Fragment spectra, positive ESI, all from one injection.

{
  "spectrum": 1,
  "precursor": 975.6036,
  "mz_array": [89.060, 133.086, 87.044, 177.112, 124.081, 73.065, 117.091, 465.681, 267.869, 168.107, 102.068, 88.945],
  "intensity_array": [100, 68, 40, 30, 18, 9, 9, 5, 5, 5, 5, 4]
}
Low-mass fragments fit 133.086 C6H13O3+, 117.091 C6H13O2+, 89.060 C4H9O2+, 87.044 C4H7O2+, 73.065 C4H9O+. Often a marker: 133.086 (polyethylene glycol unit), 89.060 (polyethylene glycol unit); isomers are possible. Formula: undetermined. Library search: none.

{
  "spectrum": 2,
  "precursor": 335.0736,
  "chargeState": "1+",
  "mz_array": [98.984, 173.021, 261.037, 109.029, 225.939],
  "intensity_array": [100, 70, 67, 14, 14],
  "label": ["H4O4P+", "C3H10O6P+ (loss of C6H10O5)", "C6H14O9P+ (loss of C3H6O2)", "C6H5O2+", ""]
}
C9H20O11P+; most likely C9H19O11P as [M+H]+. No structure assigned. Estimated probability 0.76.
Structure candidates for C9H19O11P [M+H]+, most likely first: O=P(O)(O)OCC(CO)OC1OC(CO)C(O)C(O)C1O (0.16); Glycerylphosphoinositol, O=P(O)(OCC(O)CO)OC1C(O)C(O)C(O)C(O)C1O (0.07); other (0.77)

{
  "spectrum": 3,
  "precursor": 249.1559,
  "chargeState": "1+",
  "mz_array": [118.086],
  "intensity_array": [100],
  "label": ["C5H12NO2+ (loss of C4H9N3O2)"]
}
Ion formula probably C9H21N4O4+. Estimated probability 0.66.

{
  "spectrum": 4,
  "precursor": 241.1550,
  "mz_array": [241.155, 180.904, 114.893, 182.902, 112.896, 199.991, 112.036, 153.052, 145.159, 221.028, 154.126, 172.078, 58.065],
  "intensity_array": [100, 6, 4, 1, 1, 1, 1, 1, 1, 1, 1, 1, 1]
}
Ion formula probably C12H21N2O3+. The call may need more than this one scan.

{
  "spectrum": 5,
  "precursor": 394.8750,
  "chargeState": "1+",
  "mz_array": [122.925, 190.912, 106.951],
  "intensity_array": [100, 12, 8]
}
Reads as inorganic or metal-containing ion. Estimated probability 0.80.

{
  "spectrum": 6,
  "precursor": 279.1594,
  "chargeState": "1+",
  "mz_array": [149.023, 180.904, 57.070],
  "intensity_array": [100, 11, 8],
  "label": ["C8H5O3+ (loss of C8H18O)", "", "C4H9+"]
}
Tentatively Dibutyl phthalate, CCCCOC(=O)c1ccccc1C(=O)OCCCC or a related isomer (C16H22O4, [M+H]+). Likely class: Benzene and substituted derivatives. Estimated probability 0.67.
Structure candidates for C16H22O4 [M+H]+, most likely first: Dibutyl phthalate, CCCCOC(=O)c1ccccc1C(=O)OCCCC (0.67); Diisobutyl phthalate, CC(C)COC(=O)c1ccccc1C(=O)OCC(C)C (0.09); other (0.24)

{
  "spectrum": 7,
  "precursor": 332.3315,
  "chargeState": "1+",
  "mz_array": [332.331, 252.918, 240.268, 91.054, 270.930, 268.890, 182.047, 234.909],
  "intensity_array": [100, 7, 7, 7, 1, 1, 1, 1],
  "label": ["C23H42N+ (precursor)", "", "C16H34N+ (loss of C7H8)", "C7H7+", "", "", "", ""]
}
Composition C23H42N+; not identified further. Likely class: Benzene and substituted derivatives. Estimated probability 1.00.

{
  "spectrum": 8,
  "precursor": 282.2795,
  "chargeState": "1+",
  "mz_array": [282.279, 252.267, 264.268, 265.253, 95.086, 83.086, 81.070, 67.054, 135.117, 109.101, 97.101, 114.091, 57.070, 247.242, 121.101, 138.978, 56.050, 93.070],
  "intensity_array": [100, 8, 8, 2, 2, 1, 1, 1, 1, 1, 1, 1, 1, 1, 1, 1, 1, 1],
  "label": ["C18H36NO+ (precursor)", "", "C18H34N+ (loss of H2O)", "C18H33O+ (loss of NH3)", "C7H11+ (loss of C11H25NO)", "C6H11+ (loss of C12H25NO)", "C6H9+", "C5H7+", "C10H15+ (loss of C8H21NO)", "C8H13+ (loss of C10H23NO)", "C7H13+ (loss of C11H23NO)", "C6H12NO+ (loss of C12H24)", "C4H9+", "C18H31+ (loss of H2O + NH3)", "C9H13+ (loss of C9H23NO)", "", "C3H6N+", "C7H9+ (loss of C11H27NO)"]
}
Probably SPB 18:1;O2, C18H37NO2, as [M+H-H2O]+. Estimated probability 0.77.

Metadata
Organism: Homo sapiens
Instrument: Thermo Q Exactive Orbitrap
Study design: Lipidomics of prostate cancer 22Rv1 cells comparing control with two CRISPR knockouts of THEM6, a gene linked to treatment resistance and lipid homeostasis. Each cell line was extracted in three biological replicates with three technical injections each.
Material: prostate cancer cells
Strain: 22Rv1
Genotype: THEM6 knockout 1 (CRISPR)
Extract: butanol-methanol 1:1
This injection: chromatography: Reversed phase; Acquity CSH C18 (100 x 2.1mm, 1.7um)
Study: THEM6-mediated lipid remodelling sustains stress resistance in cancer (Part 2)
